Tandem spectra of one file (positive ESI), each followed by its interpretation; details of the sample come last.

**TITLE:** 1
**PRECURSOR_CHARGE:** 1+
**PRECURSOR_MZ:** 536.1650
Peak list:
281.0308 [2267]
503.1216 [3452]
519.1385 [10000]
Tentatively CCOCC12Cc3cnn(-c4ccc(F)cc4)c3C=C1CCN(S(=O)(=O)c1ccc(C(F)(F)F)cc1)C2 (C26H25F4N3O3S, [M+H]+). This scan alone may not settle the call. Estimated probability 0.62. tR 3 s.
Possible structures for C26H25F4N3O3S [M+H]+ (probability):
- CCOCC12Cc3cnn(-c4ccc(F)cc4)c3C=C1CCN(S(=O)(=O)c1ccc(C(F)(F)F)cc1)C2 62%
- not listed 38%
Peak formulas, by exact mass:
- 519.1385 C26H23F4N2O3S+

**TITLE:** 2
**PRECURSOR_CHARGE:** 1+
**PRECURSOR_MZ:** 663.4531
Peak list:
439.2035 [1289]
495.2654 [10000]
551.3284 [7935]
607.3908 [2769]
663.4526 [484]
[M+H]+ of C42H63O4P, probably Tris(2,4-di-tert-butylphenyl)phosphate, CC(C)(C)c1ccc(OP(=O)(Oc2ccc(C(C)(C)C)cc2C(C)(C)C)Oc2ccc(C(C)(C)C)cc2C(C)(C)C)c(C(C)(C)C)c1. Estimated probability 0.80. tR 3 s.
Possible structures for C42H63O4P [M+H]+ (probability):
- Tris(2,4-di-tert-butylphenyl)phosphate, CC(C)(C)c1ccc(OP(=O)(Oc2ccc(C(C)(C)C)cc2C(C)(C)C)Oc2ccc(C(C)(C)C)cc2C(C)(C)C)c(C(C)(C)C)c1 80%
- tris(3,5-ditert-butylphenyl) phosphate, CC(C)(C)c1cc(OP(=O)(Oc2cc(C(C)(C)C)cc(C(C)(C)C)c2)Oc2cc(C(C)(C)C)cc(C(C)(C)C)c2)cc(C(C)(C)C)c1 4%
- not listed 16%
Peak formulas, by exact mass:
- 439.2035 C26H32O4P+
- 495.2654 C30H40O4P+
- 551.3284 C34H48O4P+
- 607.3908 C38H56O4P+
- 663.4526 C42H64O4P+ (precursor)

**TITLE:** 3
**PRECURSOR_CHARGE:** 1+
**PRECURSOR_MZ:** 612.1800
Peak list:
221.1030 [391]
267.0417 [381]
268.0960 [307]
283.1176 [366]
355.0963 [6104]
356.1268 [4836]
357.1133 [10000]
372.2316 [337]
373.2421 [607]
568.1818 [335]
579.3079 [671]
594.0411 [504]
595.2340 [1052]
Likely siloxane background ion. This scan alone may not settle the call. Estimated probability 0.93. tR 9 s.

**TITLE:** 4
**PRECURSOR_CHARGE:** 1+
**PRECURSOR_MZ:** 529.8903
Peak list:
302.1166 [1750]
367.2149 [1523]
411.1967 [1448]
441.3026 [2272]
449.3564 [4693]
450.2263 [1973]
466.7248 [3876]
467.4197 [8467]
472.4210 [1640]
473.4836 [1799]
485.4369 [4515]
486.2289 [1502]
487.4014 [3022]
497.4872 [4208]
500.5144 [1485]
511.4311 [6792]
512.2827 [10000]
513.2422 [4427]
Likely inorganic or metal-containing ion. This scan alone may not settle the call. Estimated probability 0.78. tR 12 s.

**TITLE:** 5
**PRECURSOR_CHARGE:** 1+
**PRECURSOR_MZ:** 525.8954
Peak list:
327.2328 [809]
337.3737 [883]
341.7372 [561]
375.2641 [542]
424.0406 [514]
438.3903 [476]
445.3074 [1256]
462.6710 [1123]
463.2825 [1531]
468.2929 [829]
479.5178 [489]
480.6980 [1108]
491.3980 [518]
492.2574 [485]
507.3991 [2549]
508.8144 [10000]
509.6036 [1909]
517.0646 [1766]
Likely inorganic or metal-containing ion. This scan alone may not settle the call. Estimated probability 0.78. tR 13 s.

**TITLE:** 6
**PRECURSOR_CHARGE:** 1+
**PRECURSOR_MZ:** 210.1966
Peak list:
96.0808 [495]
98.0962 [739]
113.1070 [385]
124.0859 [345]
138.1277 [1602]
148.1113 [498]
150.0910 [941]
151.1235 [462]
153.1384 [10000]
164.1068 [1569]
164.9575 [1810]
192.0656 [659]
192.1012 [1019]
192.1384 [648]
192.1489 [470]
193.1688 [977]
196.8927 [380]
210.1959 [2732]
Likely formula C12H23N3 ([M+H]+, ion C12H24N3+). Estimated probability 0.82. tR 14 s.
Peak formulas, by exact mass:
- 96.0808 C6H10N+
- 98.0962 C6H12N+
- 138.1277 C9H16N+
- 151.1235 C9H15N2+
- 153.1384 C9H17N2+
- 193.1688 C12H21N2+
- 210.1959 C12H24N3+ (precursor)

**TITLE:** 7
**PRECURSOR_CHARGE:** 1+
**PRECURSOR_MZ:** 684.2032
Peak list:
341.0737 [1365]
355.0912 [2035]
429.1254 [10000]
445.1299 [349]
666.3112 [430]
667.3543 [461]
Likely siloxane background ion. This scan alone may not settle the call. Estimated probability 0.93. tR 17 s.

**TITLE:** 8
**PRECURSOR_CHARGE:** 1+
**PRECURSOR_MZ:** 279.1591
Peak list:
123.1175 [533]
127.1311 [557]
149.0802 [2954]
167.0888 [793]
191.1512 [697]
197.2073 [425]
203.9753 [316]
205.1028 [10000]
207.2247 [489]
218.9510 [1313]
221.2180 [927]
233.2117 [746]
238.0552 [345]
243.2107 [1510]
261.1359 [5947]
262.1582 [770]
The ion is C16H23O4+. This scan alone may not settle the call. tR 23 s.

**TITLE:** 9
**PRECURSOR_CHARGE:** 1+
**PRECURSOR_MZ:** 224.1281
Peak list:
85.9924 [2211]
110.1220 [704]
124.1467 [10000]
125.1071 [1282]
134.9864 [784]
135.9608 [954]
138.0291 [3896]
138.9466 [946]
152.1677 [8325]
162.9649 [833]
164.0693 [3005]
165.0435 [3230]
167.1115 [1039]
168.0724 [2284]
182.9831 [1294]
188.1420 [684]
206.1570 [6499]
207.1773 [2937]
Ion formula probably C12H18NO3+. Much of the strong signal is not assigned to this ion. tR 32 s.

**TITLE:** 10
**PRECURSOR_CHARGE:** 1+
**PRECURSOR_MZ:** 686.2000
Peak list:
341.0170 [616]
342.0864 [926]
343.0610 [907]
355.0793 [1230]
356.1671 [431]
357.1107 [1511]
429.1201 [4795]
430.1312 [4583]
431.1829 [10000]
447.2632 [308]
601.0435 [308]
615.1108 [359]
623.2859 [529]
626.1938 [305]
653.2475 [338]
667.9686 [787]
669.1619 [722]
Likely siloxane background ion. This scan alone may not settle the call. Estimated probability 0.93. tR 36 s.

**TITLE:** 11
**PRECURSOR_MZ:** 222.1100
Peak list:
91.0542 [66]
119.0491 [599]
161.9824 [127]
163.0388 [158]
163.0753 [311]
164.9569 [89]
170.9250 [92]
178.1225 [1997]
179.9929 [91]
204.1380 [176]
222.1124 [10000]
Likely formula C12H15NO3 ([M+H]+, ion C12H16NO3+). Estimated probability 0.87. tR 41 s.
Peak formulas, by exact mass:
- 119.0491 C8H7O+
- 163.0388 C9H7O3+
- 163.0753 C10H11O2+
- 178.1225 C11H16NO+
- 222.1124 C12H16NO3+ (precursor)

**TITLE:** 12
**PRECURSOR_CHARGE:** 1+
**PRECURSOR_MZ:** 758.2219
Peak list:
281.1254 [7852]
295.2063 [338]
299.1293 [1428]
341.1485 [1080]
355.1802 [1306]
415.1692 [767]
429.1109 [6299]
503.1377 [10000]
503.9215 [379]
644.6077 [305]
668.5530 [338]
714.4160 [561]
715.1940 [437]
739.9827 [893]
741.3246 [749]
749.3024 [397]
Likely siloxane background ion. This scan alone may not settle the call. Estimated probability 0.93. tR 45 s.

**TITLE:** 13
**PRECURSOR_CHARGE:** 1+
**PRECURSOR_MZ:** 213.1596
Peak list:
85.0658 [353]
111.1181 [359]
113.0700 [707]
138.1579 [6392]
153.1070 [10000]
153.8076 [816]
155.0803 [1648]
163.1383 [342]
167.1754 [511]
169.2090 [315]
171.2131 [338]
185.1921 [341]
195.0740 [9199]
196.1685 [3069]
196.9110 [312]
The ion is C11H21N2O2+. This scan alone may not settle the call. Much of the strong signal is not assigned to this ion. tR 50 s.

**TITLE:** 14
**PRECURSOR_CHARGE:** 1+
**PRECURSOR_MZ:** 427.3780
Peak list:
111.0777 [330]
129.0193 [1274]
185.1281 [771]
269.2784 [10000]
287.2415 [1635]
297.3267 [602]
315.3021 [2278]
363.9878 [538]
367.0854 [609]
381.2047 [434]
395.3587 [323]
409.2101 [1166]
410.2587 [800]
Ion formula probably C26H51O4+. This scan alone may not settle the call. Much of the strong signal is not assigned to this ion. tR 53 s.

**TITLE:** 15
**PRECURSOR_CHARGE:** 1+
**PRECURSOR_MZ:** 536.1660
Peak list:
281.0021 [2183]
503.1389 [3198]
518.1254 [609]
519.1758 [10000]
Likely siloxane background ion. This scan alone may not settle the call. Estimated probability 0.93. tR 66 s.

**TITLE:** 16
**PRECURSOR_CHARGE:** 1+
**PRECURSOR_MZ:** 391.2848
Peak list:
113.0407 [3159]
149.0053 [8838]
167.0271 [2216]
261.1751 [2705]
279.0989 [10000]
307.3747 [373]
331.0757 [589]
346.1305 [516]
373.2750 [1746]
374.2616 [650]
Ion formula probably C24H39O4+. This scan alone may not settle the call. Much of the strong signal is not assigned to this ion. tR 68 s.

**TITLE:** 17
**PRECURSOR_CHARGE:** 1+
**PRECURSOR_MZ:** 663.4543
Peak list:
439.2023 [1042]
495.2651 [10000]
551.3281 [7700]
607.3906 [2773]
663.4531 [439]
[M+H]+ of C42H63O4P, probably Tris(2,4-di-tert-butylphenyl)phosphate, CC(C)(C)c1ccc(OP(=O)(Oc2ccc(C(C)(C)C)cc2C(C)(C)C)Oc2ccc(C(C)(C)C)cc2C(C)(C)C)c(C(C)(C)C)c1. Estimated probability 0.80. tR 69 s.
Possible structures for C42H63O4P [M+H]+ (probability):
- Tris(2,4-di-tert-butylphenyl)phosphate, CC(C)(C)c1ccc(OP(=O)(Oc2ccc(C(C)(C)C)cc2C(C)(C)C)Oc2ccc(C(C)(C)C)cc2C(C)(C)C)c(C(C)(C)C)c1 80%
- tris(3,5-ditert-butylphenyl) phosphate, CC(C)(C)c1cc(OP(=O)(Oc2cc(C(C)(C)C)cc(C(C)(C)C)c2)Oc2cc(C(C)(C)C)cc(C(C)(C)C)c2)cc(C(C)(C)C)c1 4%
- not listed 16%
Peak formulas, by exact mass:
- 439.2023 C26H32O4P+
- 495.2651 C30H40O4P+
- 551.3281 C34H48O4P+
- 607.3906 C38H56O4P+
- 663.4531 C42H64O4P+ (precursor)

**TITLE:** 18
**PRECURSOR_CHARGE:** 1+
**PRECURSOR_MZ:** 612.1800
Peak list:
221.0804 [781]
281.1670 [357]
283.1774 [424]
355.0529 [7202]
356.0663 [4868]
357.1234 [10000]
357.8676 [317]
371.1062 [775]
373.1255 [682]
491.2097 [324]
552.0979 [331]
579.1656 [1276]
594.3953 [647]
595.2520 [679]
Likely siloxane background ion. This scan alone may not settle the call. Estimated probability 0.92. tR 71 s.

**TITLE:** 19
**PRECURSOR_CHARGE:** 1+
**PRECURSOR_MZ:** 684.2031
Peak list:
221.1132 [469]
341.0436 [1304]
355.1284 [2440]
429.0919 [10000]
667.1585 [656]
Likely siloxane background ion. This scan alone may not settle the call. Estimated probability 0.93. tR 75 s.

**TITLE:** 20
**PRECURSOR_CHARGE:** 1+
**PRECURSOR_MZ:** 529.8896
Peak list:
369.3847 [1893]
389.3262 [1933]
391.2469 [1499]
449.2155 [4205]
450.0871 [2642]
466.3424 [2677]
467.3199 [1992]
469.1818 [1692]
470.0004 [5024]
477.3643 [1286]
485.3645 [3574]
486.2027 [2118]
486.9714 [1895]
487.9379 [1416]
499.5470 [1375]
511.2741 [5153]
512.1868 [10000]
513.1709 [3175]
Likely inorganic or metal-containing ion. This scan alone may not settle the call. Estimated probability 0.78. tR 76 s.

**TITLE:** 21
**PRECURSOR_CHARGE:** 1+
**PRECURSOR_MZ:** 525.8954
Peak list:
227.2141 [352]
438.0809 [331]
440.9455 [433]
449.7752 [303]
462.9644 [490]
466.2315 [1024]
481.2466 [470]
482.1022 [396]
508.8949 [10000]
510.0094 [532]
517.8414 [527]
Likely inorganic or metal-containing ion. This scan alone may not settle the call. Estimated probability 0.78. tR 77 s.

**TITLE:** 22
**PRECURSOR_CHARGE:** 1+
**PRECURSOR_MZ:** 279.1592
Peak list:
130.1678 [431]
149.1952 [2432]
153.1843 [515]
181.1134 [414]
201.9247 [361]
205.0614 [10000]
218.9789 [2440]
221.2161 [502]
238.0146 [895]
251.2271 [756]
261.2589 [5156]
The ion is C16H23O4+. This scan alone may not settle the call. Much of the strong signal is not assigned to this ion. tR 85 s.

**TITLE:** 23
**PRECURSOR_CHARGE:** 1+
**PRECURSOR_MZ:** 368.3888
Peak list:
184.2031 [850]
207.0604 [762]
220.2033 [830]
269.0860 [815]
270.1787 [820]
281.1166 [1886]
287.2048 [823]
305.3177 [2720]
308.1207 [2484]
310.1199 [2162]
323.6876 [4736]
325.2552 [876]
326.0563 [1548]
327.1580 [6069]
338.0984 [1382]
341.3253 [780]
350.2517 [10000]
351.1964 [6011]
Ion formula probably C24H50NO+. This scan alone may not settle the call. Much of the strong signal is not assigned to this ion. tR 89 s.

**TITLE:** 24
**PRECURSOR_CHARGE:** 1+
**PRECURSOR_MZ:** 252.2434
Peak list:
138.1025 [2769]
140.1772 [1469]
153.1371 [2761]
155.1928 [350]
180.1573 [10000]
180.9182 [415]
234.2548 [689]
Ion formula probably C15H30N3+. This scan alone may not settle the call. Much of the strong signal is not assigned to this ion. tR 94 s.

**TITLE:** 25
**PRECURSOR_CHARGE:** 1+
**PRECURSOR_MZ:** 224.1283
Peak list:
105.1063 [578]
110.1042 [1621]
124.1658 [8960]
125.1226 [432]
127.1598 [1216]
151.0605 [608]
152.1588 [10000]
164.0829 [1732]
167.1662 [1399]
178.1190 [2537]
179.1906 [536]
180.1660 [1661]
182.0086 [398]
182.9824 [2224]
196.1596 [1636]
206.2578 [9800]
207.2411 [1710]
Ion formula probably C12H18NO3+. This scan alone may not settle the call. Much of the strong signal is not assigned to this ion. tR 96 s.

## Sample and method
Source: Homo sapiens
Acquired on: LTQ Orbitrap Velos
Sample: time: 36 h; material: primary human airway epithelial cells; treatment: mock infection; method: lipidomics LC-MS/MS positive mode, HSS T3 column, LTQ Orbitrap Velos
Dataset: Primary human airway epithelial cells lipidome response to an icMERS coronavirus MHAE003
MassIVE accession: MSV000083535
